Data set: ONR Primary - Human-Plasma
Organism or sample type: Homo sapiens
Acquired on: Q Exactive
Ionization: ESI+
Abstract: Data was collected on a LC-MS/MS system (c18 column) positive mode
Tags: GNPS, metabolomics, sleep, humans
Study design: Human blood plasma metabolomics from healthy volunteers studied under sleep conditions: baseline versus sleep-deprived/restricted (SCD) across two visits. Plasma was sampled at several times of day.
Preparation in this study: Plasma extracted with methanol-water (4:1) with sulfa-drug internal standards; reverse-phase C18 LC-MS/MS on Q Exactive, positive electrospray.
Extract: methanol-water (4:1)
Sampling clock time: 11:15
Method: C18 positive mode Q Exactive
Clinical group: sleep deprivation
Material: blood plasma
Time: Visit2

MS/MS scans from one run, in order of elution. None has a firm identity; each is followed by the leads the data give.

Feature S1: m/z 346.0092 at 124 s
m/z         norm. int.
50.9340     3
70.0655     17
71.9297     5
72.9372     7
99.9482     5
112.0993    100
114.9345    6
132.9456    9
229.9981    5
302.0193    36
Losses from the precursor: CO2 to 302.0193. Low-mass fragments fit 70.0655 C4H8N+. Often a marker: 70.0655 (proline immonium); isomers are possible.

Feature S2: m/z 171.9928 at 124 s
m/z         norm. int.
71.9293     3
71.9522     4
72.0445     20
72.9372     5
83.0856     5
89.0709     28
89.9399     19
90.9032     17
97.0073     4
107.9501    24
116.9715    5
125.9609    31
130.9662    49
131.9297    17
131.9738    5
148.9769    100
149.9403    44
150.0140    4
Likely inorganic or metal-containing ion.

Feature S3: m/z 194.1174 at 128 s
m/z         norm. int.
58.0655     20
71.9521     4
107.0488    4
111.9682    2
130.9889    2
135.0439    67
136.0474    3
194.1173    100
[M]+ of C11H16NO2; a weak lead is (4-carboxyphenyl)methyl-trimethylazanium, C[N+](C)(C)Cc1ccc(C(=O)O)cc1 or something close to it.
Candidates for C11H16NO2 [M]+, with the chance of each: (4-carboxyphenyl)methyl-trimethylazanium, C[N+](C)(C)Cc1ccc(C(=O)O)cc1 40%; (3-carboxyphenyl)methyl-trimethylazanium, C[N+](C)(C)Cc1cccc(C(=O)O)c1 6%; other 54%
Annotated peaks: 58.0655 C3H8N+; 107.0488 C7H7O+ (C4H9NO lost); 135.0439 C8H7O2+ (C3H9N lost); 194.1173 C11H16NO2+ (precursor)

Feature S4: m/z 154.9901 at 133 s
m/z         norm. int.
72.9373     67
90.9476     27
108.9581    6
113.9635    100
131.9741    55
Likely inorganic or metal-containing ion.

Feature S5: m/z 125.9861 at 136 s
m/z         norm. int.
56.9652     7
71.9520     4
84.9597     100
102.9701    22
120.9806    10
Reads as calcium adduct ion (CaC3H4NO2+).

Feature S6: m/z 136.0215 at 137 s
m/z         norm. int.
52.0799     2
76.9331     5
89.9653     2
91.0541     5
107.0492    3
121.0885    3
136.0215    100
Likely inorganic or metal-containing ion. A better scan would help confirm this.

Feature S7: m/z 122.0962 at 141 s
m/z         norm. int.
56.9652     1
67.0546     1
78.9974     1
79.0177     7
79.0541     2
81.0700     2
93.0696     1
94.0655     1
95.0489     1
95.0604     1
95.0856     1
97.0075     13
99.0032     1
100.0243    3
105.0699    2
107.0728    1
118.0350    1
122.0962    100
The ion is C8H12N+.

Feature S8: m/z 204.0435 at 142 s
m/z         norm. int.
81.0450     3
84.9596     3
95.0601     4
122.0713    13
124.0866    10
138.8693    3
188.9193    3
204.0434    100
Likely formula C6H9N3O3S ([M+H]+, ion C6H10N3O3S+).
Annotated peaks: 81.0450 C4H5N2+; 95.0601 C5H7N2+; 122.0713 C6H8N3+ (H2O3S lost); 124.0866 C6H10N3+ (SO3 lost); 204.0434 C6H10N3O3S+ (precursor)

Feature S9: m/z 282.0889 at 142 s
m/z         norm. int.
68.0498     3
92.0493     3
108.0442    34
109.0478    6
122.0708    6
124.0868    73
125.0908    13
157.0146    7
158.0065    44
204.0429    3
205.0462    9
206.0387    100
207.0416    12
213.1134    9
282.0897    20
Low-mass fragments fit 124.0868 C6H10N3+, 122.0708 C6H8N3+, 108.0442 C6H6NO+.

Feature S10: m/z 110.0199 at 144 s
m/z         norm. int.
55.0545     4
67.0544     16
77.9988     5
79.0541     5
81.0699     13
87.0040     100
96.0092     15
No confident match or formula.

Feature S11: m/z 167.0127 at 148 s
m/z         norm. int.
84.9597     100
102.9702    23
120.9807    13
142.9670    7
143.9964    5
Likely inorganic or metal-containing ion.

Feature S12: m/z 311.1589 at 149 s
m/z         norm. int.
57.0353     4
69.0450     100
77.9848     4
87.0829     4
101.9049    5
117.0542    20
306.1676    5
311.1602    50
Low-mass fragments fit 117.0542 C5H9O3+, 69.0450 C3H5N2+.

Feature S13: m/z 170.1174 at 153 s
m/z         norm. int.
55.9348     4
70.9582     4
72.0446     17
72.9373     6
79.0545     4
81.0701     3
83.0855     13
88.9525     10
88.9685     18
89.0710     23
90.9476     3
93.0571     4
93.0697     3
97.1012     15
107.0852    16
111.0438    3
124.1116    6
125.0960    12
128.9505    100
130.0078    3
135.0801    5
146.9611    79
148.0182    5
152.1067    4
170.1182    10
The ion is C9H16NO2+. Some main peaks are unassigned, so the spectrum may be mixed.

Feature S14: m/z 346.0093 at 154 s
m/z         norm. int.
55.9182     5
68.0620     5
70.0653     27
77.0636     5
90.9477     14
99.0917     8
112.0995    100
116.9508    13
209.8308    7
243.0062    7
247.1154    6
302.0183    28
Low-mass fragments fit 99.0917 C5H11N2+, 70.0653 C4H8N+. Often a marker: 70.0653 (proline immonium); isomers are possible.

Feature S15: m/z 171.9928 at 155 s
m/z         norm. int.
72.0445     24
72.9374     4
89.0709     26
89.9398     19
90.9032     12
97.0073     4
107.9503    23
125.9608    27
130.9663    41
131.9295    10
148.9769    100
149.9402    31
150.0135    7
Likely inorganic or metal-containing ion.

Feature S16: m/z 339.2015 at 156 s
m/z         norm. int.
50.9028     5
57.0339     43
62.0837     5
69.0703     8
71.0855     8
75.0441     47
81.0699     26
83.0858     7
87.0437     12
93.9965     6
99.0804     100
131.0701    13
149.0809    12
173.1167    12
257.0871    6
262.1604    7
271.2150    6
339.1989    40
Formula candidates: C15H31O8+ (score 0.66, explains 78%). If right, neutral C15H30O8, [M+H]+. Assuming C15H31O8+: main product ions: 173.1167 C9H17O3+, 149.0809 C6H13O4+, 131.0701 C6H11O3+, 99.0804 C6H11O+, 87.0437 C4H7O2+, 83.0858 C6H11+, 81.0699 C6H9+, 75.0441 C3H7O2+, 71.0855 C5H11+, 69.0703 C5H9+, 57.0339 C3H5O+.
